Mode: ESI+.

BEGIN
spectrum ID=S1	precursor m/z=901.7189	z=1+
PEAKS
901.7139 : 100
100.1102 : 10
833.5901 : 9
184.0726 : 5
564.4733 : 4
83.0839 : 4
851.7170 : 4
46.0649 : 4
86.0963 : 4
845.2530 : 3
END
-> Low-mass fragments fit 86.0963 C5H12N+, 46.0649 C2H8N+. Retention 1019 s.

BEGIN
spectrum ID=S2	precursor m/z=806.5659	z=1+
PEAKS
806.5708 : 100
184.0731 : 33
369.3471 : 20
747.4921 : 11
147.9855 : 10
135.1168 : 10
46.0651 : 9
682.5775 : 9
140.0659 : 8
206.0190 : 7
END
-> Precursor loses C3H9N to 747.4921. Low-mass fragments fit 135.1168 C10H15+, 46.0651 C2H8N+. Retention 1022 s.

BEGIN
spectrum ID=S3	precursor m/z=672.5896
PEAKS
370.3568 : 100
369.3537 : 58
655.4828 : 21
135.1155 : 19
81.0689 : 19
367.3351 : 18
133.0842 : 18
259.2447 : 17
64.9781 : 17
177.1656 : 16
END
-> Unassigned. Retention 1024 s.

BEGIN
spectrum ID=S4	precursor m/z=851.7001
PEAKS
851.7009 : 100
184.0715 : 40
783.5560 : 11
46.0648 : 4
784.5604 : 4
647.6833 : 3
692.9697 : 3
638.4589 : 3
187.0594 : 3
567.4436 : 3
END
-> Tentative composition C50H96N2O6P+. Retention 1026 s.

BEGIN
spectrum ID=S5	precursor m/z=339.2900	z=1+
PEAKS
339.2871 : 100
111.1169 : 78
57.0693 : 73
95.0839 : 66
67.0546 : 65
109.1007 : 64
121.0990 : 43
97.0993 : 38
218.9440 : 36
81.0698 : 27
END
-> Composition C21H39O3+; not identified further. Retention 1029 s.

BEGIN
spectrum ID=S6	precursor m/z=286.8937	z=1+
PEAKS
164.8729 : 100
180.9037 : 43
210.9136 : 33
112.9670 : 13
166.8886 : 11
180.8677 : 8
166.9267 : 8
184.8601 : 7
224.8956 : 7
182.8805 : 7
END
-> Reads as inorganic or metal-containing ion. (p = 0.80). Retention 1030 s.

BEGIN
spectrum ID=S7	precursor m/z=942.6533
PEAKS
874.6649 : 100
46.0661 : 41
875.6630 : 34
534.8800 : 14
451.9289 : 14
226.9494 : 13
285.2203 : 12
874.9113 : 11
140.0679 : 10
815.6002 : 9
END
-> Low-mass fragments fit 46.0661 C2H8N+. Retention 1032 s.

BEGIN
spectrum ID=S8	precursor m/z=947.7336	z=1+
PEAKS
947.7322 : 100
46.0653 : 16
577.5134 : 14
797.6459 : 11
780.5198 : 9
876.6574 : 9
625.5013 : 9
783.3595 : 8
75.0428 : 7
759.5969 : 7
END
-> Low-mass fragments fit 75.0428 C3H7O2+, 46.0653 C2H8N+. Retention 1033 s.

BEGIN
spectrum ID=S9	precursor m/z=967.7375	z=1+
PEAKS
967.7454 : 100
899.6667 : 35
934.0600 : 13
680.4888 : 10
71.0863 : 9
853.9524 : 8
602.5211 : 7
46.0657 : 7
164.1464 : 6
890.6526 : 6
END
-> Low-mass fragments fit 71.0863 C5H11+, 46.0657 C2H8N+. Retention 1039 s.

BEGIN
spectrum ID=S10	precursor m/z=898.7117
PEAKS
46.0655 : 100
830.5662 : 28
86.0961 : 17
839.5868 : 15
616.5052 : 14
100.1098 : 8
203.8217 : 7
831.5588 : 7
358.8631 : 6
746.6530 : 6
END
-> Low-mass fragments fit 86.0961 C5H12N+, 46.0655 C2H8N+. Retention 1043 s.

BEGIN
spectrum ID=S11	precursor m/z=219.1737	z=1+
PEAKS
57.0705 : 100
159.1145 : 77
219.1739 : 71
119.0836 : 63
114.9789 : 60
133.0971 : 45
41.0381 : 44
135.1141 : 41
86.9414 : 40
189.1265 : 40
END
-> Tentative composition C15H23O+. Some main peaks are unassigned, so the spectrum may be mixed. Retention 1044 s.

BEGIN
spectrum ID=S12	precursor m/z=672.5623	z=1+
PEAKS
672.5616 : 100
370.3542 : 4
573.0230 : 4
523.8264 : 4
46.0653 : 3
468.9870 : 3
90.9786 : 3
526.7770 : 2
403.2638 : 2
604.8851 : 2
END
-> Tentative composition C43H75O5+. What was isolated is the M+1 isotope of that ion. Retention 1046 s.

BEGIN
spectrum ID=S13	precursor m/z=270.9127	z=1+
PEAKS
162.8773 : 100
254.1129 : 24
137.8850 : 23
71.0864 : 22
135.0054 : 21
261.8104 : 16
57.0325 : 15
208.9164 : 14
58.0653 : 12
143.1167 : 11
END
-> Low-mass fragments fit 58.0653 C3H8N+, 57.0325 C3H5O+. Retention 1046 s.

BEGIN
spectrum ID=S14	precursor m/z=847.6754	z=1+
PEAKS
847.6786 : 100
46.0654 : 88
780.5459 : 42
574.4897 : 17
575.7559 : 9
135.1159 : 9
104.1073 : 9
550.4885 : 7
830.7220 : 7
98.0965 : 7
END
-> Low-mass fragments fit 104.1073 C5H14NO+, 98.0965 C6H12N+, 46.0654 C2H8N+. Retention 1049 s.

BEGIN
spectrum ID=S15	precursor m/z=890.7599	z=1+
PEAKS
855.7390 : 100 [C58H97NO3+•]
261.2191 : 70 [C18H29O+]
599.4996 : 48 [C39H67O4+]
573.4830 : 39 [C37H65O4+]
630.5496 : 33 [C40H72NO4+]
226.9471 : 27
698.4425 : 25
600.5131 : 22 [C42H66NO+]
823.6615 : 20
431.0285 : 20
END
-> Tentative composition C58H100NO5+. (p = 0.57). Retention 1053 s.

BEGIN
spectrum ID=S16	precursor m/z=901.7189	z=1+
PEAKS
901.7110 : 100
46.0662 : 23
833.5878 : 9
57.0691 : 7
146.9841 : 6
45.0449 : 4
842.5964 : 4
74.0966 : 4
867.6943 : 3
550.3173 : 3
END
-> Low-mass fragments fit 74.0966 C4H12N+, 57.0691 C4H9+, 46.0662 C2H8N+. Retention 1054 s.

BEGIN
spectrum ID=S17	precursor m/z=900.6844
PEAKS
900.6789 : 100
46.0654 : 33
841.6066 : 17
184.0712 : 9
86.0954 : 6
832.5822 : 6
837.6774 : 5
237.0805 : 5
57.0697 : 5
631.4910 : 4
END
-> Precursor loses C3H9N to 841.6066. Low-mass fragments fit 86.0954 C5H12N+, 57.0697 C4H9+, 46.0654 C2H8N+. Retention 1056 s.

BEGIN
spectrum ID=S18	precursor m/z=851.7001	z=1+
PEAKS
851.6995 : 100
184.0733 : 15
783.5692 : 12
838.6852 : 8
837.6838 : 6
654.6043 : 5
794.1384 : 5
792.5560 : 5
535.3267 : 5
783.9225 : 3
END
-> A weak lead: SM 45:4;O2, C50H95N2O6P, [M+H]+. Retention 1060 s.

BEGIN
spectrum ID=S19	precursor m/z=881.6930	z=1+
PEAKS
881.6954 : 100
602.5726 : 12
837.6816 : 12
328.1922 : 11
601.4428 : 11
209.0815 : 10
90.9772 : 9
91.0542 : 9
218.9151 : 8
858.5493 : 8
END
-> Low-mass fragments fit 91.0542 C7H7+. Retention 1063 s.

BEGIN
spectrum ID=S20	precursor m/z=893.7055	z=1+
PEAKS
893.7045 : 100 [C52H98N2O7P+ precursor]
825.6860 : 18 [C48H94N2O6P+ (loss of C4H4O)]
825.6459 : 13 [C47H90N2O7P+ (loss of C5H8)]
46.0647 : 11 [C2H8N+]
580.5389 : 8
187.1469 : 8 [C14H19+]
574.4963 : 6 [C33H69NO4P+]
599.4818 : 5
826.7148 : 5
847.6089 : 4
END
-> Tentative composition C52H98N2O7P+. This ion alone may not settle the call. (p = 0.60). Retention 1065 s.

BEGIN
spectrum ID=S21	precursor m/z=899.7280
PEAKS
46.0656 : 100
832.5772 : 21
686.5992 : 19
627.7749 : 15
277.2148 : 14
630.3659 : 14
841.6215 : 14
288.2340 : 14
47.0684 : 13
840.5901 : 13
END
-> Low-mass fragments fit 46.0656 C2H8N+. Retention 1068 s.

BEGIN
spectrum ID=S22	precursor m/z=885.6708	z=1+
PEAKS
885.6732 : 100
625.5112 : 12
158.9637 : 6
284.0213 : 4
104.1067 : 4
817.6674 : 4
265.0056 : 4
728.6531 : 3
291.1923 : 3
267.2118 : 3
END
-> Low-mass fragments fit 104.1067 C5H14NO+. Retention 1068 s.

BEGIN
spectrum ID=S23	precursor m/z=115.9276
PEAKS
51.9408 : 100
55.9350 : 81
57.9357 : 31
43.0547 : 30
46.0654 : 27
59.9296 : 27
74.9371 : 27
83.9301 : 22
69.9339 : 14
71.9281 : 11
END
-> Reads as inorganic or metal-containing ion. (p = 0.80). Retention 1070 s.

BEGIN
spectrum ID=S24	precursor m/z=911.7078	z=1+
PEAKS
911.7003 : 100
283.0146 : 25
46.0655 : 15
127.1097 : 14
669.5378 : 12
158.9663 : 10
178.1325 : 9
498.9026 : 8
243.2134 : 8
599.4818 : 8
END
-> Low-mass fragments fit 46.0655 C2H8N+. Retention 1075 s.

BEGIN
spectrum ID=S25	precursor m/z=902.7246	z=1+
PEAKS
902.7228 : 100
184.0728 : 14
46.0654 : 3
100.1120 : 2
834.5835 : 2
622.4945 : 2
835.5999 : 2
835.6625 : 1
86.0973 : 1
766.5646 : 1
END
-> Low-mass fragments fit 100.1120 C6H14N+, 86.0973 C5H12N+, 46.0654 C2H8N+. Retention 1076 s.

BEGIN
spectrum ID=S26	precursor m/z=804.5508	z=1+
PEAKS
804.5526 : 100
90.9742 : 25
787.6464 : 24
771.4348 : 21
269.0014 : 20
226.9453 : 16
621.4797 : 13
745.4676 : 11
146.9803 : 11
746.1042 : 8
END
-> Probably PC O-36:5;O, C44H80NO8P, as [M+Na]+. Retention 1079 s.

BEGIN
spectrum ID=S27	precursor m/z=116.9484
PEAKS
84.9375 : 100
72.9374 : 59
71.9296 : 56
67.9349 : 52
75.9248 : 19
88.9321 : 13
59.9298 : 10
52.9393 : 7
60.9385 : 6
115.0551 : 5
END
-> Reads as inorganic or metal-containing ion. (p = 0.80). Retention 1086 s.

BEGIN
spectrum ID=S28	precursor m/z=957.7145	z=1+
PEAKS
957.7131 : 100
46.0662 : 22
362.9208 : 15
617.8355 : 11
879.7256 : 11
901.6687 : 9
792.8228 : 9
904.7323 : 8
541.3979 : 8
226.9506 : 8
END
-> Low-mass fragments fit 46.0662 C2H8N+. Retention 1088 s.

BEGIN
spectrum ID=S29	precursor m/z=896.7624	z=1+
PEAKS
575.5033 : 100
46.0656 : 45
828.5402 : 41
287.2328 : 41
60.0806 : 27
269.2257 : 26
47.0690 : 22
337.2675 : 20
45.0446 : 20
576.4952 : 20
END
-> Low-mass fragments fit 60.0806 C3H10N+, 46.0656 C2H8N+. Retention 1090 s.

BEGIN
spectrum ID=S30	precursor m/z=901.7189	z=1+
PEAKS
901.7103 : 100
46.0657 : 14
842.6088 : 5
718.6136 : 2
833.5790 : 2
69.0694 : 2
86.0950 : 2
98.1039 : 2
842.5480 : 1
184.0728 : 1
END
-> Low-mass fragments fit 69.0694 C5H9+, 46.0657 C2H8N+. Retention 1091 s.

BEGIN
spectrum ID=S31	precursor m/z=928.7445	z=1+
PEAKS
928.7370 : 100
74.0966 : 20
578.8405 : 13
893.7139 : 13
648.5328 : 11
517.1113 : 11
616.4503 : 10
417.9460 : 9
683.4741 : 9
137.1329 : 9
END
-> Low-mass fragments fit 137.1329 C10H17+, 74.0966 C4H12N+. Retention 1092 s.

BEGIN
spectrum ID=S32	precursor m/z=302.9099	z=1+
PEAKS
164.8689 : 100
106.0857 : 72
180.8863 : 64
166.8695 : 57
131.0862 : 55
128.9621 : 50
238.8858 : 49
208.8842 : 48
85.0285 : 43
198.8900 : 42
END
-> Low-mass fragments fit 85.0285 C4H5O2+. Retention 1096 s.

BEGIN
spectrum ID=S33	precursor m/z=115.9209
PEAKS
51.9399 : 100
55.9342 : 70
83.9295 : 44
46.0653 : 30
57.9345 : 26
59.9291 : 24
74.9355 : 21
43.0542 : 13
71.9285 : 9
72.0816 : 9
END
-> Unknown. Retention 1101 s.

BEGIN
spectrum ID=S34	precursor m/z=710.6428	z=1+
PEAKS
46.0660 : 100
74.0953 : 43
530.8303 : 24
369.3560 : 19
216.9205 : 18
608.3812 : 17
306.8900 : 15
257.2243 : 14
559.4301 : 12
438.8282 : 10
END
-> Low-mass fragments fit 74.0953 C4H12N+, 46.0660 C2H8N+. Ranked ion formulas (unconfirmed): C47H84NO3+ (35% of fragment height). Retention 1102 s.

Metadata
Organism or sample type: Homo sapiens
Acquired on: 6545 Q-TOF LC/MS
Sample: dose: 5 uL injection; method: reversed-phase LC
Data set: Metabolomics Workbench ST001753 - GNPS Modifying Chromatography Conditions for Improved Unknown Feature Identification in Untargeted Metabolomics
